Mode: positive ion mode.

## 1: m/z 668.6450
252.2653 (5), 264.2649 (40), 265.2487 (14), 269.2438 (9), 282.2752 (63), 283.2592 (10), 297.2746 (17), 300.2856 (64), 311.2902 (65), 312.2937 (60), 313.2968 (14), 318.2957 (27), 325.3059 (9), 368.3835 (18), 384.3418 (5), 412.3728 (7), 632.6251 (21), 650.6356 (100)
Precursor loses H2O to 650.6356, 2 H2O to 632.6251. No formula scored well. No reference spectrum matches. RT = 3878 s

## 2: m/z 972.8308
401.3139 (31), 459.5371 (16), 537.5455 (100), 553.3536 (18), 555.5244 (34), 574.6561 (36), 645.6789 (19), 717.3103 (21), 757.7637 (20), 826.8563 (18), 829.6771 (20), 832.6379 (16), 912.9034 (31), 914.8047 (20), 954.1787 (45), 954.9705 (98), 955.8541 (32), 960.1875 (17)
Best ion formula, uncertain: C57H115NO8P+. A better scan would help confirm this. RT = 4129 s

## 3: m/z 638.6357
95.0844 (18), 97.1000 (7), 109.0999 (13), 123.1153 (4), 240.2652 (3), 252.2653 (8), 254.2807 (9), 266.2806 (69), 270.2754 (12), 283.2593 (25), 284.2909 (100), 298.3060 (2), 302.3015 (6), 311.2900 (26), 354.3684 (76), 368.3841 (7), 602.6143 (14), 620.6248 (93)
Precursor loses H2O to 620.6248, 2 H2O to 602.6143. No formula scored well. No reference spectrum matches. RT = 3928 s

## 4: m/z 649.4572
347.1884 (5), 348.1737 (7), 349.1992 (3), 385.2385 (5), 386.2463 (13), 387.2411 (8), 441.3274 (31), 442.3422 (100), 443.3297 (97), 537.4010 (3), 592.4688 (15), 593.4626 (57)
Tentative formulas, best first: C33H66N2O8P+, score 0.11. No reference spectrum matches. RT = 3930 s

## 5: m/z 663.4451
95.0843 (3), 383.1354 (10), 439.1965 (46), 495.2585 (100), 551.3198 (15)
Tentative formulas, best first: C38H63O9+, score 0.33. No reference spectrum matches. RT = 3844 s

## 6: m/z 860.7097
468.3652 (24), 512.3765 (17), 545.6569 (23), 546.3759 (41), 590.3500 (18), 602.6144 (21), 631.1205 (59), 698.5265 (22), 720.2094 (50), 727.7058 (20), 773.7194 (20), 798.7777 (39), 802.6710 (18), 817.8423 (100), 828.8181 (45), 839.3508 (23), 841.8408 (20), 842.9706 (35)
Best ion formula, uncertain: C49H99NO8P+. A better scan would help confirm this. RT = 4002 s

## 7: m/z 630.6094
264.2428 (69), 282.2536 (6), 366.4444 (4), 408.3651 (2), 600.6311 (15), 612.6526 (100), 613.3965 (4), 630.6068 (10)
Reads as inorganic or metal-containing ion. RT = 3823 s

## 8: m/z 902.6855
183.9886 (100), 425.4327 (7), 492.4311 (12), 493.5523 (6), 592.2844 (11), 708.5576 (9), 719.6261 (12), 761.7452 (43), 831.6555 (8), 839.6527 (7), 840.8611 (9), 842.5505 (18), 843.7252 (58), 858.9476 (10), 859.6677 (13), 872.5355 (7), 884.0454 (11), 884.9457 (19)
Best ion formula, uncertain: C50H97NO10P+. A better scan would help confirm this. RT = 3867 s

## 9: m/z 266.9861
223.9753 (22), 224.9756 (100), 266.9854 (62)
Reads as inorganic or metal-containing ion. RT = 4015 s

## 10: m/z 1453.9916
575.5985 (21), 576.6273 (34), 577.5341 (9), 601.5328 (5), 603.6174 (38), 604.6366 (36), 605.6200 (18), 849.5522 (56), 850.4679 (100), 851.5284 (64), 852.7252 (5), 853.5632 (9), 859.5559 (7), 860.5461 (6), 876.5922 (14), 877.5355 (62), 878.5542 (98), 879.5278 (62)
Best ion formula, uncertain: C79H146NaO17P2+. The selected precursor is its M+2 isotope peak. RT = 3987 s

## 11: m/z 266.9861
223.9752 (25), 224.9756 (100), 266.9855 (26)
Reads as inorganic or metal-containing ion. RT = 3862 s

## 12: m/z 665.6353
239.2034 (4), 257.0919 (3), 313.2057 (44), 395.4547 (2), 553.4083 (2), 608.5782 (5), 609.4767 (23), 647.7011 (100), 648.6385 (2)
Reads as inorganic or metal-containing ion. A better scan would help confirm this. RT = 4084 s

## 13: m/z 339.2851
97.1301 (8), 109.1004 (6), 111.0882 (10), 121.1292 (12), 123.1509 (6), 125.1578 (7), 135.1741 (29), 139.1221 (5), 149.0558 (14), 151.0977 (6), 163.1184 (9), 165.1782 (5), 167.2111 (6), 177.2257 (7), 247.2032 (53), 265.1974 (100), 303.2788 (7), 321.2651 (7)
Small ions: 139.1221 C8H15N2+, 109.1004 C8H13+. No formula scored well. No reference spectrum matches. RT = 3925 s

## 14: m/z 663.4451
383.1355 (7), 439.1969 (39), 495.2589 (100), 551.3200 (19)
Tentative formulas, best first: C38H63O9+, score 0.39. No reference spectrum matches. RT = 3971 s

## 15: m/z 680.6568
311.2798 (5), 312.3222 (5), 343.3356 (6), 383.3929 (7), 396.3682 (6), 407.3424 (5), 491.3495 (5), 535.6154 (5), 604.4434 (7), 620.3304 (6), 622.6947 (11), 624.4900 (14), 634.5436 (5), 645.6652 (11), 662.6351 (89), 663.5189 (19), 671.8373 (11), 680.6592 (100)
Best ion formula, uncertain: C43H86NO4+. Some main peaks are unassigned, so the spectrum may be mixed. RT = 3834 s

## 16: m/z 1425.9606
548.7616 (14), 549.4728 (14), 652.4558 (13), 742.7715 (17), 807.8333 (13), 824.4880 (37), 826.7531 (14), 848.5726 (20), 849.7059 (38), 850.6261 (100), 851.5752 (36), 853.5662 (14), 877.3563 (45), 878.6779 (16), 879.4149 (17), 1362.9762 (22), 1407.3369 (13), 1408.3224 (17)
Best ion formula, uncertain: C77H142NaO17P2+. The selected precursor is its M+2 isotope peak. RT = 3898 s

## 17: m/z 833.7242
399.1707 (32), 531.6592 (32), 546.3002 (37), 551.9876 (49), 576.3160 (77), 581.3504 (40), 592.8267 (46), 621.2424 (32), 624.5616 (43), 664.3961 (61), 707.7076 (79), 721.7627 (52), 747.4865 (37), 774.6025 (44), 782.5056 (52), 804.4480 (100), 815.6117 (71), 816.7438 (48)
Best ion formula, uncertain: C46H98N4O6P+. This ion alone may not settle the call. RT = 4120 s

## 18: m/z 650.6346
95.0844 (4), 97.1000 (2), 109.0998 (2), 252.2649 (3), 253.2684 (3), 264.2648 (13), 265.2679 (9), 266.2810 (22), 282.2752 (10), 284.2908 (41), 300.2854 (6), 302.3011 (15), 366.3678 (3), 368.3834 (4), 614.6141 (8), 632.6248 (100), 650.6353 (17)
Best ion formula, uncertain: C42H82NO3+. The selected precursor is its M+2 isotope peak. RT = 3891 s

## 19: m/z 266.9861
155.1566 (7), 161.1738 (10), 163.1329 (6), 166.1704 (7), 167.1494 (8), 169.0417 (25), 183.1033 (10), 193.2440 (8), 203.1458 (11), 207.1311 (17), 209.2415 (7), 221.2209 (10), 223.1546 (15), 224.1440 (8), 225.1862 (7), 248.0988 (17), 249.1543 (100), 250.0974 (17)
Reads as inorganic or metal-containing ion. A better scan would help confirm this. RT = 4149 s

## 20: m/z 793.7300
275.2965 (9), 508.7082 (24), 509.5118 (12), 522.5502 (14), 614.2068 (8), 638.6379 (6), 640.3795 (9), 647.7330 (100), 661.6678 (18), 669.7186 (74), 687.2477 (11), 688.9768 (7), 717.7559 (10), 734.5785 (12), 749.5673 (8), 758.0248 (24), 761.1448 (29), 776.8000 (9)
Best ion formula, uncertain: C50H97O6+. A better scan would help confirm this. RT = 4213 s

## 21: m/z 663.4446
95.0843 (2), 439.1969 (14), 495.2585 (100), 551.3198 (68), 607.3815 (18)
Precursor loses C4H8 to 607.3815. Tentative formulas, best first: C38H63O9+, score 0.20. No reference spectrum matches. RT = 3907 s

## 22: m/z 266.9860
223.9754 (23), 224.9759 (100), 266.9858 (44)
Reads as inorganic or metal-containing ion. RT = 3953 s

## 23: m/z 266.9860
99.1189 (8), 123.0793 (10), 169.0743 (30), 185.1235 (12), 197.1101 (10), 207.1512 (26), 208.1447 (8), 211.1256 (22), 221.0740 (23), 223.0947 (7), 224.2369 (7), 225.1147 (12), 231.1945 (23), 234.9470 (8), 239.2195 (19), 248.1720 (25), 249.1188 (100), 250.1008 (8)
Reads as inorganic or metal-containing ion. A better scan would help confirm this. RT = 4080 s

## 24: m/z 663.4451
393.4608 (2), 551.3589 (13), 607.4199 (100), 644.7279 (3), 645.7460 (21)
Tentative formulas, best first: C38H63O9+, score 0.12. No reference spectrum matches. RT = 4034 s

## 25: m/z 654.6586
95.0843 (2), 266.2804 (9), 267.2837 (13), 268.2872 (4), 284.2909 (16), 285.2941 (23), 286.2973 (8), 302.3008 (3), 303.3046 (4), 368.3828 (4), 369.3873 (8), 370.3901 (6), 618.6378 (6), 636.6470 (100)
Precursor loses H2O to 636.6470. Tentative formulas, best first: C45H84NO+, score 0.18. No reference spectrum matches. RT = 3967 s

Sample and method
Organism: Homo sapiens
MS platform: LTQ Orbitrap Velos
Preparation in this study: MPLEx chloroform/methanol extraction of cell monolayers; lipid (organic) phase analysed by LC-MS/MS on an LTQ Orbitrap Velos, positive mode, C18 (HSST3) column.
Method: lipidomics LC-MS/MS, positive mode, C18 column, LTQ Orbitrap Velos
Time: 48 h
Extract: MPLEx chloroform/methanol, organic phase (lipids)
Treatment: pandemic H1N1 influenza virus (Cal04)
Material: cultured lung cells, lipid extract
Strain: Calu-3
Study: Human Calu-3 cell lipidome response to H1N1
Tags: omics, lipidomics, H7N9
MassIVE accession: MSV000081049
